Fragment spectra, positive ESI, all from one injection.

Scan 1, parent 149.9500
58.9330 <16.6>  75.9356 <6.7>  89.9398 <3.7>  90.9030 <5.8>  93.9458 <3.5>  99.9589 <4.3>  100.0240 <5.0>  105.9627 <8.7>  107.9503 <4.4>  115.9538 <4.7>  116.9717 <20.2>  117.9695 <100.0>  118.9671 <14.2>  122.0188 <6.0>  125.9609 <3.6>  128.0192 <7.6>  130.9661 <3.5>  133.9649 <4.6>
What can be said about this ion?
Reads as inorganic or metal-containing ion. RT 15 s.

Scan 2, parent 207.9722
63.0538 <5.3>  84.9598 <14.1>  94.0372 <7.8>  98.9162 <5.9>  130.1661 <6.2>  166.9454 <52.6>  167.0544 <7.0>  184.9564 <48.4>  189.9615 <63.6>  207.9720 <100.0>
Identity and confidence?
Reads as inorganic or metal-containing ion. RT 24 s.

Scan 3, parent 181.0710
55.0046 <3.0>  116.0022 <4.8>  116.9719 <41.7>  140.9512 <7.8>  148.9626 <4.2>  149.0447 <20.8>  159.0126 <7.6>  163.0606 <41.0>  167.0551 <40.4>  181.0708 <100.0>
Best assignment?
Ion formula probably C6H13O6+. Another ion of the same compound would help confirm this. RT 25 s.
Annotated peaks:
- 149.0447 C5H9O5+ loss of CH4O
- 163.0606 C6H11O5+ loss of H2O
- 167.0551 C5H11O6+ loss of CH2
- 181.0708 C6H13O6+ precursor

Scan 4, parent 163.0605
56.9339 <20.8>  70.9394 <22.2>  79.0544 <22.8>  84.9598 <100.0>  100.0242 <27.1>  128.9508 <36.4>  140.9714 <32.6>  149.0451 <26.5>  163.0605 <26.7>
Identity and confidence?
Ion formula probably C6H11O5+. Another ion of the same compound would help confirm this. Some main peaks are unassigned, so the spectrum may be mixed. RT 25 s.

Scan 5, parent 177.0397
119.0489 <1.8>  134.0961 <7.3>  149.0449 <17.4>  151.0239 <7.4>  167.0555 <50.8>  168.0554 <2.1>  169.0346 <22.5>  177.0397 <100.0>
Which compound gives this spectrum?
Reads as siloxane background ion. RT 174 s.

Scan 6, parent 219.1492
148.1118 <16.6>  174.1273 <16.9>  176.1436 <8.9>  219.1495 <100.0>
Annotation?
Likely formula C13H18N2O ([M+H]+, ion C13H19N2O+). RT 325 s.
Annotated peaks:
- 148.1118 C10H14N+ loss of C3H5NO
- 174.1273 C12H16N+ loss of CH3NO
- 176.1436 C12H18N+ loss of HNCO
- 219.1495 C13H19N2O+ precursor

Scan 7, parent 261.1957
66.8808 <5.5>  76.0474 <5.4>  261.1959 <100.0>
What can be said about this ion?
Ion formula probably C16H25N2O+. This scan alone may not settle the call. RT 445 s.

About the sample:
Instrument: Q Exactive
Method: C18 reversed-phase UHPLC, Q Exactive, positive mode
Run type: blank
Title: SEED - Rat Cecum
Repository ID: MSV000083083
